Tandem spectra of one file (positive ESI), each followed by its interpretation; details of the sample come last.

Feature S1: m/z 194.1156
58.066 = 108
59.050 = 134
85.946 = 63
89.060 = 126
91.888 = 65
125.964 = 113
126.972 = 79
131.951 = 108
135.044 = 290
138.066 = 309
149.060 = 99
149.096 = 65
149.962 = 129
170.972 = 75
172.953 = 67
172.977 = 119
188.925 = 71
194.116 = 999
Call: Reads as inorganic or metal-containing ion. A better scan would help confirm this. Estimated probability 0.78. RT = 128 s

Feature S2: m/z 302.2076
70.066 = 351 = C4H8N+
72.081 = 484 = C4H10N+
86.097 = 241 = C5H12N+
99.045 = 50 = C5H7O2+
125.060 = 64 = C7H9O2+
132.102 = 60 = C6H14NO2+
137.060 = 44 = C8H9O2+
143.118 = 999 = C7H15N2O+
144.121 = 98
151.039 = 35
157.134 = 35
171.113 = 282 = C8H15N2O2+
185.128 = 47 = C9H17N2O2+
189.123 = 36
205.097 = 39
211.075 = 44
267.123 = 114
285.133 = 58
Call: Ion C14H28N3O4+, likely [M+H]+ of C14H27N3O4; structure open. Estimated probability 0.85. RT = 129 s.
Candidates for C14H27N3O4 [M+H]+, with the chance of each: Ala-Val-Leu, CC(C)CC(NC(=O)C(NC(=O)C(C)N)C(C)C)C(=O)O, p=0.18; Ala-Val-Ile, CCC(C)C(NC(=O)C(NC(=O)C(C)N)C(C)C)C(=O)O, p=0.09; other, p=0.73

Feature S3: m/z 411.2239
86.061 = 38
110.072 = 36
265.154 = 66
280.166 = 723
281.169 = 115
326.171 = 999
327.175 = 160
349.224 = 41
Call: Formula candidates: C19H31N4O6+ (65% of fragment height). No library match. RT = 130 s

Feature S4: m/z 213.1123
81.070 = 43 = C6H9+
83.022 = 41
88.076 = 81
99.045 = 34
107.050 = 349 = C7H7O+
108.053 = 38
127.112 = 43 = C8H15O+ (C3H2O3 lost)
135.081 = 153 = C9H11O+ (C2H6O3 lost)
137.096 = 35
153.091 = 34
155.107 = 57 = C9H15O2+ (C2H2O2 lost)
163.075 = 352 = C10H11O2+ (CH6O2 lost)
164.079 = 45
167.070 = 999 = C9H11O3+ (C2H6O lost)
168.074 = 98
194.115 = 32
195.102 = 242 = C11H15O3+ (H2O lost)
213.112 = 45 = C11H17O4+ (precursor)
Call: [M+H]+ of C11H16O4; best candidate, uncertain: 4-(3-hydroxypropyl)-2,6-dimethoxyphenol, COc1cc(CCCO)cc(OC)c1O. Class: Phenols. Estimated probability 0.67. RT = 130 s.
Candidates for C11H16O4 [M+H]+, with the chance of each: 4-(3-hydroxypropyl)-2,6-dimethoxyphenol, COc1cc(CCCO)cc(OC)c1O, p=0.67; other, p=0.33

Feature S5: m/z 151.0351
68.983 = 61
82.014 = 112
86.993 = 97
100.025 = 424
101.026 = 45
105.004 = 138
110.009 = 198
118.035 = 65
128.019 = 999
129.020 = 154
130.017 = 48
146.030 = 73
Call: Reads as magnesium adduct ion (MgC5H7N2O2+). Estimated probability 0.79. RT = 131 s

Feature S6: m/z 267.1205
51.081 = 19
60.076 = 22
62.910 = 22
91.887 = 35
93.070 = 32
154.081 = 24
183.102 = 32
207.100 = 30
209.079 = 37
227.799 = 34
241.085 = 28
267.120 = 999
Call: Tentative composition C12H20NaO5+. A better scan would help confirm this. RT = 133 s

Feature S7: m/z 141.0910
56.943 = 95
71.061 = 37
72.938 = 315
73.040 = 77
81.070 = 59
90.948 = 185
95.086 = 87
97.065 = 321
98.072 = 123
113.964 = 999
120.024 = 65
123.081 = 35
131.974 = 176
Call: The ion is C8H13O2+. Some main peaks are unassigned, so the spectrum may be mixed. RT = 133 s

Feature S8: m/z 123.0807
56.966 = 38
61.040 = 50
67.055 = 298 = C5H7+ (C3H4O lost)
70.013 = 43
79.018 = 220 = C5H3O+ (C3H8 lost)
79.055 = 380 = C6H7+ (C2H4O lost)
80.058 = 40
81.070 = 192 = C6H9+ (C2H2O lost)
84.045 = 40
88.024 = 99
93.070 = 61 = C7H9+ (CH2O lost)
95.050 = 85 = C6H7O+ (C2H4 lost)
95.086 = 589 = C7H11+ (CO lost)
96.081 = 197
96.089 = 38
100.025 = 47
105.070 = 107 = C8H9+ (H2O lost)
123.081 = 999 = C8H11O+ (precursor)
Call: Ion C8H11O+, likely [M+H]+ of C8H10O; structure open. Estimated probability 0.86. RT = 134 s

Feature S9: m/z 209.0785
59.050 = 41 = C3H7O+
71.050 = 67 = C4H7O+
84.960 = 37
93.070 = 39 = C7H9+
95.050 = 59 = C6H7O+
99.045 = 150 = C5H7O2+
99.081 = 42 = C6H11O+
107.086 = 35 = C8H11+
109.065 = 68 = C7H9O+
109.102 = 39
123.081 = 217 = C8H11O+ (CH3NaO3 lost)
133.101 = 79
135.080 = 48 = C9H11O+ (H3NaO3 lost)
149.060 = 51 = C9H9O2+ (H5NaO2 lost)
151.075 = 42 = C9H11O2+ (H3NaO2 lost)
151.112 = 103
153.091 = 57
209.078 = 999 = C9H14NaO4+ (precursor)
Call: Ion C9H14NaO4+, likely [M+Na]+ of C9H14O4; structure open. A better scan would help confirm this. Estimated probability 0.70. RT = 135 s

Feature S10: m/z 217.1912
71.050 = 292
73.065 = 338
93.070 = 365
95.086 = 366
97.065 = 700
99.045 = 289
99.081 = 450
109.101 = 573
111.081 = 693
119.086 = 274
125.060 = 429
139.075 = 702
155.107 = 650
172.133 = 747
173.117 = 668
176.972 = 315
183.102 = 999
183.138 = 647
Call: Tentative composition C11H25N2O2+. This ion alone may not settle the call. Some main peaks are unassigned, so the spectrum may be mixed. RT = 135 s

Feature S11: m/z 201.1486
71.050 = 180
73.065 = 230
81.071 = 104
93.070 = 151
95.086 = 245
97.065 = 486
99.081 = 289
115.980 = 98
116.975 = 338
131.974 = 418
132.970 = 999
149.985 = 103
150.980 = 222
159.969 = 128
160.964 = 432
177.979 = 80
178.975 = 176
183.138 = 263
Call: Tentative composition C11H21O3+. Some main peaks are unassigned, so the spectrum may be mixed. RT = 137 s

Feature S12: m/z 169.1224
55.055 = 278 = C4H7+
79.055 = 380 = C6H7+ (C4H10O2 lost)
81.070 = 297 = C6H9+ (C4H8O2 lost)
83.086 = 553 = C6H11+ (C4H6O2 lost)
93.070 = 312 = C7H9+ (C3H8O2 lost)
97.102 = 714 = C7H13+ (C3H4O2 lost)
99.044 = 999 = C5H7O2+ (C5H10 lost)
107.086 = 778 = C8H11+ (C2H6O2 lost)
109.065 = 659 = C7H9O+ (C3H8O lost)
111.081 = 375 = C7H11O+ (C3H6O lost)
119.030 = 326
123.081 = 354 = C8H11O+ (C2H6O lost)
124.112 = 336
125.096 = 845 = C8H13O+ (C2H4O lost)
128.019 = 365
135.080 = 507 = C9H11O+ (CH6O lost)
146.030 = 431
147.025 = 839
Call: Ion C10H17O2+, likely [M+H]+ of C10H16O2; structure open. Estimated probability 0.85. RT = 138 s

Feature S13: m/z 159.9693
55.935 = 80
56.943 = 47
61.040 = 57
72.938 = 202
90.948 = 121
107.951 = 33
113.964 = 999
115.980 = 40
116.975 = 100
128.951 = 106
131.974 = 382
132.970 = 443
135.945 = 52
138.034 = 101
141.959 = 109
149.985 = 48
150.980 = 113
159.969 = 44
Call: Reads as inorganic or metal-containing ion. Estimated probability 0.80. RT = 139 s

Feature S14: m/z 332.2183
72.082 = 999 = C4H10N+
74.061 = 346 = C3H8NO+
86.097 = 192 = C5H12N+
99.045 = 54 = C5H7O2+
123.081 = 75 = C8H11O+
128.107 = 385 = C7H14NO+
132.102 = 139 = C6H14NO2+
138.091 = 78 = C8H12NO+
149.060 = 144 = C9H9O2+
155.118 = 56 = C8H15N2O+
169.087 = 55 = C9H13O3+
173.129 = 710 = C8H17N2O2+
174.132 = 74
201.123 = 644 = C9H17N2O3+
215.139 = 51 = C10H19N2O3+
221.117 = 55 = C13H17O3+
233.150 = 574 = C10H21N2O4+ (C5H9NO lost)
250.144 = 119 = C14H20NO3+ (CH10N2O2 lost)
Call: Ion C15H30N3O5+, likely [M+H]+ of C15H29N3O5; structure open. Class: Polypeptides. Estimated probability 0.97. RT = 140 s.
Candidates for C15H29N3O5 [M+H]+, with the chance of each: Val-Thr-Leu, CC(C)CC(NC(=O)C(NC(=O)C(N)C(C)C)C(C)O)C(=O)O, p=0.16; Val-Thr-Ile, CCC(C)C(NC(=O)C(NC(=O)C(N)C(C)C)C(C)O)C(=O)O, p=0.06; other, p=0.78

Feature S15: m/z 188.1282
71.050 = 89 = C4H7O+
79.055 = 93 = C6H7+
83.086 = 136 = C6H11+
93.070 = 123 = C7H9+ (C2H9NO3 lost)
97.102 = 327 = C7H13+ (C2H5NO3 lost)
107.086 = 427 = C8H11+ (CH7NO3 lost)
109.102 = 79 = C8H13+ (CH5NO3 lost)
111.081 = 115 = C7H11O+ (C2H7NO2 lost)
124.112 = 129 = C8H14N+ (CH2O2 + H2O lost)
125.096 = 519 = C8H13O+ (CH5NO2 lost)
135.081 = 370 = C9H11O+ (2 H2O + NH3 lost)
142.123 = 230 = C8H16NO+ (CH2O2 lost)
147.025 = 139
152.107 = 138 = C9H14NO+ (2 H2O lost)
153.091 = 331 = C9H13O2+ (H2O + NH3 lost)
170.118 = 999 = C9H16NO2+ (H2O lost)
171.102 = 88 = C9H15O3+ (NH3 lost)
171.121 = 125
Call: [M+H]+ of C9H17NO3; best candidate, uncertain: 9-amino-9-oxononanoic acid, NC(=O)CCCCCCCC(=O)O. Class: Fatty Acyls. Estimated probability 0.51. RT = 140 s.
Candidates for C9H17NO3 [M+H]+, with the chance of each: 9-amino-9-oxononanoic acid, NC(=O)CCCCCCCC(=O)O, p=0.51; 8-amino-7-oxononanoic acid, CC(N)C(=O)CCCCCC(=O)O, p=0.07; 8-amino-2-methyl-8-oxooctanoic acid, CC(CCCCCC(N)=O)C(=O)O, p=0.05; other, p=0.37

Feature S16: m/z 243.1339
81.070 = 205 = C6H9+
84.045 = 326 = C4H6NO+
86.097 = 659 = C5H12N+
99.045 = 559 = C5H7O2+
101.060 = 415 = C5H9O2+
102.092 = 235 = C5H12NO+
107.086 = 417 = C8H11+
109.065 = 260 = C7H9O+
121.101 = 221 = C9H13+
123.081 = 212 = C8H11O+
125.096 = 253 = C8H13O+
132.102 = 377 = C6H14NO2+
143.107 = 195 = C8H15O2+
149.096 = 855 = C10H13O+ (CH6N2O3 lost)
167.107 = 408 = C10H15O2+ (CH4N2O2 lost)
197.128 = 360 = C10H17N2O2+ (CH2O2 lost)
207.138 = 999
208.141 = 210
Call: Ion C11H19N2O4+, likely [M+H]+ of C11H18N2O4; structure open. Estimated probability 0.78. RT = 141 s

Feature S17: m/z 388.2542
89.060 = 999 = C4H9O2+ (*CCOCCO)
90.064 = 46
133.086 = 708 = C6H13O3+ (*CCOCCOCCO)
134.089 = 58
177.112 = 158 = C8H17O4+ (*CCOCCOCCOCCO)
371.228 = 210 = C16H35O9+ (NH3 lost)
372.231 = 49
Call: Likely Octaethylene glycol, OCCOCCOCCOCCOCCOCCOCCOCCO (C16H34O9, [M+NH4]+). Class: Organooxygen compounds. Estimated probability 0.90. RT = 144 s.
Candidates for C16H34O9 [M+NH4]+, with the chance of each: Octaethylene glycol, OCCOCCOCCOCCOCCOCCOCCOCCO, p=0.90; other, p=0.10

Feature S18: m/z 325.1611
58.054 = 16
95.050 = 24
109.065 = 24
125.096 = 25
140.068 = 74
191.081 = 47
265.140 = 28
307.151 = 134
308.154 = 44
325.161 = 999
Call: Tentative composition C15H26NaO6+. A better scan would help confirm this. RT = 144 s

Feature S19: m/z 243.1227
81.070 = 266 = C6H9+
95.050 = 457 = C6H7O+
95.086 = 257 = C7H11+
99.044 = 600 = C5H7O2+
101.060 = 280 = C5H9O2+
107.086 = 330 = C8H11+
109.065 = 519 = C7H9O+
119.086 = 240 = C9H11+
121.101 = 214 = C9H13+
123.081 = 898 = C8H11O+
125.096 = 472 = C8H13O+
141.091 = 284 = C8H13O2+
143.107 = 337 = C8H15O2+
149.096 = 876 = C10H13O+ (C2H6O4 lost)
151.075 = 309 = C9H11O2+ (C3H8O3 lost)
153.091 = 301 = C9H13O2+ (C3H6O3 lost)
167.107 = 235 = C10H15O2+ (C2H4O3 lost)
207.138 = 999
Call: Ion C12H19O5+, likely [M+H]+ of C12H18O5; structure open. Estimated probability 0.86. RT = 146 s

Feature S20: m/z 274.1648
87.045 = 129 = C4H7O2+
97.065 = 110 = C6H9O+
99.045 = 259 = C5H7O2+
112.076 = 98 = C6H10NO+
114.055 = 999 = C5H8NO2+
115.059 = 81
127.076 = 74 = C7H11O2+
135.081 = 98 = C9H11O+
142.050 = 647 = C6H8NO3+
159.117 = 67 = C12H15+
160.060 = 791 = C6H10NO4+
177.128 = 72 = C12H17O+ (CH7NO4 lost)
205.122 = 189
223.133 = 335
239.128 = 77 = C13H19O4+ (H2O + NH3 lost)
241.143 = 540
259.154 = 94
274.165 = 230 = C13H24NO5+ (precursor)
Call: Ion C13H24NO5+, likely [M+H]+ of C13H23NO5; structure open. Class: Carboxylic acids and derivatives. Estimated probability 0.84. RT = 147 s

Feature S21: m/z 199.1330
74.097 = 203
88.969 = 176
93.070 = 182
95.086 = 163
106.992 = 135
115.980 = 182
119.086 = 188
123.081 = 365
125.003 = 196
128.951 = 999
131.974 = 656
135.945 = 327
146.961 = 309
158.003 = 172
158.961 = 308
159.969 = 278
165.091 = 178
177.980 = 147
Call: Ion C11H19O3+, likely [M+H]+ of C11H18O3; structure open. Some main peaks are unassigned, so the spectrum may be mixed. RT = 147 s

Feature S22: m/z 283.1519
81.070 = 10 = C6H9+
89.060 = 10 = C4H9O2+
95.050 = 12 = C6H7O+
99.044 = 34 = C5H7O2+
99.081 = 9 = C6H11O+
109.065 = 16 = C7H9O+
119.086 = 10 = C9H11+
121.101 = 10 = C9H13+
123.081 = 17 = C8H11O+
125.060 = 12 = C7H9O2+
183.102 = 10 = C10H15O3+
207.101 = 18
223.132 = 9
225.110 = 19 = C10H18NaO4+ (C3H6O lost)
247.132 = 22
265.141 = 230 = C13H22NaO4+ (H2O lost)
266.145 = 39
283.151 = 999 = C13H24NaO5+ (precursor)
Call: Ion C13H24NaO5+, likely [M+Na]+ of C13H24O5; structure open. Estimated probability 0.74. RT = 149 s

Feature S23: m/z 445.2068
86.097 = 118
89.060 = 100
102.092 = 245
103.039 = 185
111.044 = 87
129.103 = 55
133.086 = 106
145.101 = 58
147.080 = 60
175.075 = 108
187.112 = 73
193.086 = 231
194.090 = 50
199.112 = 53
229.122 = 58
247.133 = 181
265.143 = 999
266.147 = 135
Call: Mass differences fit C6H12O6 to 265.143. By mass alone: 133.086 C6H13O3+, 129.103 C6H13N2O+, 111.044 C6H7O2+, 103.039 C4H7O3+, 102.092 C5H12NO+, 89.060 C4H9O2+, 86.097 C5H12N+. No confident formula. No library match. RT = 150 s

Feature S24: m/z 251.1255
95.086 = 195 = C7H11+
96.089 = 32
97.029 = 20 = C5H5O2+
99.044 = 34 = C5H7O2+
109.065 = 32 = C7H9O+
111.044 = 22 = C6H7O2+
121.101 = 35 = C9H13+
123.081 = 45 = C8H11O+
133.089 = 29
135.080 = 26 = C9H11O+
159.080 = 29 = C11H11O+ (CH9NaO3 lost)
166.069 = 81
175.112 = 40 = C12H15O+ (H5NaO3 lost)
215.118 = 35
215.128 = 106 = C11H19O4+ (CHNa lost)
216.131 = 38
235.133 = 32
251.125 = 999 = C12H20NaO4+ (precursor)
Call: Ion C12H20NaO4+, likely [M+Na]+ of C12H20O4; structure open. A better scan would help confirm this. Estimated probability 0.75. RT = 150 s

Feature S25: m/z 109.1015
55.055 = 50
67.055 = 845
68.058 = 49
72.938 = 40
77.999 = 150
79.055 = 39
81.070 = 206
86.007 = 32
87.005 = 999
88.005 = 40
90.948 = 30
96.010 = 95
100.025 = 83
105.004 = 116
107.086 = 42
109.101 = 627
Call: The ion is C8H13+. A better scan would help confirm this. RT = 150 s

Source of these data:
Species named by the depositors: Homo sapiens
MS platform: Q Exactive
Study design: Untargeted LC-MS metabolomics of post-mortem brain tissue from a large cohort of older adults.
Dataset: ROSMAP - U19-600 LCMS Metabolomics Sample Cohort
